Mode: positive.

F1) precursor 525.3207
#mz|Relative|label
81.0705|49|C6H9+
83.0498|66|C5H7O+
93.0704|61|C7H9+
95.0860|59|C7H11+
105.0703|48|C8H9+
107.0859|85|C8H11+
109.0652|53|C7H9O+
119.0857|60|C9H11+
121.0649|44|C8H9O+
121.1013|49|C9H13+
145.1013|47|C11H13+
153.0546|100|C8H9O3+
154.0581|58|
163.1118|51|C11H15O+
Call: Best ion formula, uncertain: C32H45O6+. Confidence 0.61. Observed at 12.8 min.

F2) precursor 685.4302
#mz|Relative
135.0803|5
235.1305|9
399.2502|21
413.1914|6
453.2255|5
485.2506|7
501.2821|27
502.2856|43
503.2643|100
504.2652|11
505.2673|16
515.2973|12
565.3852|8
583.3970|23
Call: Fragments with one fitting formula: 135.0803 C9H11O+. Observed at 12.9 min.

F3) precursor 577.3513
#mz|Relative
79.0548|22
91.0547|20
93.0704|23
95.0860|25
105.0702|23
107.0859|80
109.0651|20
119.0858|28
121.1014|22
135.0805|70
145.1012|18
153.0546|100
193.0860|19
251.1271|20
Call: Tentative formulas, best first: C36H49O6+ 0.36. Fragments with one fitting formula: 153.0546 C8H9O3+, 145.1012 C11H13+, 135.0805 C9H11O+, 121.1014 C9H13+, 119.0858 C9H11+, 109.0651 C7H9O+, 107.0859 C8H11+, 105.0702 C8H9+, 95.0860 C7H11+, 93.0704 C7H9+, 91.0547 C7H7+. Possible markers: 91.0547 (benzyl or tropylium). Observed at 12.9 min.

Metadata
Source: Streptomyces scabies
Instrument: Q Exactive
Study design: Streptomyces species, including clavulanic acid producers, were grown on solid media and extracted with methanol (M) or PBS. Extracts were compared by untargeted LC-MS/MS to link metabolites to biosynthetic gene clusters. Runs include overexpression and knockout strains versus wild type, several media, environmental samples, media controls and blanks.
Run details: medium: MYM; genotype: wild type; extract: methanol
Data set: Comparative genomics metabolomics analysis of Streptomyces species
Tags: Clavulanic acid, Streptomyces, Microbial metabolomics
